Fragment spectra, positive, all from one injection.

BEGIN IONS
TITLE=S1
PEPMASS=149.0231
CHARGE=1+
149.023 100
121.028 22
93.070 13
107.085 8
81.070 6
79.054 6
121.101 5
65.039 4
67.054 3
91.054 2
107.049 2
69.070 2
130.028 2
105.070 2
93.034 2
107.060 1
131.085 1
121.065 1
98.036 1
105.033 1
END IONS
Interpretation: Ion formula C8H5O3+; adduct and structure open. May be an in-source fragment. Retention 405 s.

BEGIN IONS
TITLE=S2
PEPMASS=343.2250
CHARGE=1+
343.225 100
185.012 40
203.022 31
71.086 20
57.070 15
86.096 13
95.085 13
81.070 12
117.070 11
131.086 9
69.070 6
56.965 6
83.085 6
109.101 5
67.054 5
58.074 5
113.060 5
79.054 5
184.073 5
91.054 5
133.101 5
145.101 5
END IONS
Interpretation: Small ions: 145.101 C11H13+, 133.101 C10H13+, 131.086 C10H11+, 117.070 C9H9+, 113.060 C6H9O2+, 109.101 C8H13+, 95.085 C7H11+, 91.054 C7H7+, 86.096 C5H12N+, 83.085 C6H11+, 81.070 C6H9+, 79.054 C6H7+, 71.086 C5H11+, 69.070 C5H9+, 67.054 C5H7+, 57.070 C4H9+. No confident formula. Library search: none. Retention 406 s.

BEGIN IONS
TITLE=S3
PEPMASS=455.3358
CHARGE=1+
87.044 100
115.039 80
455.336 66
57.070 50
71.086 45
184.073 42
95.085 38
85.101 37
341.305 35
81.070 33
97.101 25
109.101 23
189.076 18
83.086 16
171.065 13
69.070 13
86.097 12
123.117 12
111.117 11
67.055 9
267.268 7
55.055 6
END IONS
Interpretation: Small ions: 171.065 C8H11O4+, 123.117 C9H15+, 115.039 C5H7O3+, 111.117 C8H15+, 109.101 C8H13+, 97.101 C7H13+, 95.085 C7H11+, 87.044 C4H7O2+, 86.097 C5H12N+, 85.101 C6H13+, 83.086 C6H11+, 81.070 C6H9+, 71.086 C5H11+, 69.070 C5H9+, 67.055 C5H7+, 57.070 C4H9+, 55.055 C4H7+. No confident formula. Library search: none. Retention 408 s.

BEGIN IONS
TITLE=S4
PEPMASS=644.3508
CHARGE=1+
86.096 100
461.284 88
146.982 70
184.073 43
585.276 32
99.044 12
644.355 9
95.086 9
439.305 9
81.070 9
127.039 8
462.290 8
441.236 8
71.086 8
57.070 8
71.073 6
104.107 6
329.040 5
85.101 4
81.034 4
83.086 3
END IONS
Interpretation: Tentatively the lipid PC 22:2;O2 (C30H56NO10P, [M+Na]+). (p = 0.73). Retention 410 s.
Peaks: 57.070 C4H9+ | 71.086 C5H11+ | 81.070 C6H9+ | 86.096 C5H12N+ | 95.086 C7H11+ | 99.044 C5H7O2+ | 104.107 C5H14NO+ | 127.039 C6H7O3+ | 146.982 C2H5NaO4P+ | 329.040 C11H15NaO8P+ | 439.305 C25H43O6+ | 441.236 C21H39NaO6P+ | 644.355 precursor

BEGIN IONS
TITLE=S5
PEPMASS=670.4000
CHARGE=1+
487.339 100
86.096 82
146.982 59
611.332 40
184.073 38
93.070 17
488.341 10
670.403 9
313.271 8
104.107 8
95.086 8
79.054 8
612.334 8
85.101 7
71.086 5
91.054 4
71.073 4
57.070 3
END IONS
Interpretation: Small ions: 104.107 C5H14NO+, 95.086 C7H11+, 93.070 C7H9+, 86.096 C5H12N+, 85.101 C6H13+, 79.054 C6H7+. No confident formula. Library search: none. Retention 411 s.

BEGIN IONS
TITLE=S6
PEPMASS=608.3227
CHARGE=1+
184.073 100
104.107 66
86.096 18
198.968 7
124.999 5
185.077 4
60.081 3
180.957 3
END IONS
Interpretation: Small ions: 104.107 C5H14NO+, 86.096 C5H12N+. No confident formula. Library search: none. Retention 412 s.

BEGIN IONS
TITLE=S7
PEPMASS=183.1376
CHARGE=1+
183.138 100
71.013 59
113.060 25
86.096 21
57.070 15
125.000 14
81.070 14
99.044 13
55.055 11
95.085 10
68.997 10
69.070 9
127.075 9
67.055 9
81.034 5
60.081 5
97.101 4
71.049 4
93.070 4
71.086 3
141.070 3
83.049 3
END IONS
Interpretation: Losses from the precursor: C4H8 to 127.075. Small ions: 127.075 C7H11O2+, 113.060 C6H9O2+, 99.044 C5H7O2+, 97.101 C7H13+, 95.085 C7H11+, 93.070 C7H9+, 81.070 C6H9+, 81.034 C5H5O+, 71.086 C5H11+, 71.049 C4H7O+, 71.013 C3H3O2+, 69.070 C5H9+, 67.055 C5H7+, 60.081 C3H10N+, 57.070 C4H9+, 55.055 C4H7+. No confident formula. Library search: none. Retention 412 s.

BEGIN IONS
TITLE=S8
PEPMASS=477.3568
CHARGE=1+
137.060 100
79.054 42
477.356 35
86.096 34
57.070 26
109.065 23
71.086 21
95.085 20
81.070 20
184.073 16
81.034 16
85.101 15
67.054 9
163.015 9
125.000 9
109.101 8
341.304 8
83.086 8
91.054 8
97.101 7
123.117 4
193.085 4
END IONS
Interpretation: Small ions: 109.101 C8H13+, 109.065 C7H9O+, 97.101 C7H13+, 95.085 C7H11+, 91.054 C7H7+, 86.096 C5H12N+, 85.101 C6H13+, 83.086 C6H11+, 81.070 C6H9+, 81.034 C5H5O+, 79.054 C6H7+, 71.086 C5H11+, 67.054 C5H7+, 57.070 C4H9+. No confident formula. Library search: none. Retention 415 s.

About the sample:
Source: Mus musculus
Instrument: Q Exactive
Preparation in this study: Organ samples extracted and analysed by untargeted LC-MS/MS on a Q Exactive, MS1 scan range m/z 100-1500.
Sample metadata: material: heart; sex: female
Project: ABX 3D Mouse Plates 22-28
Accession: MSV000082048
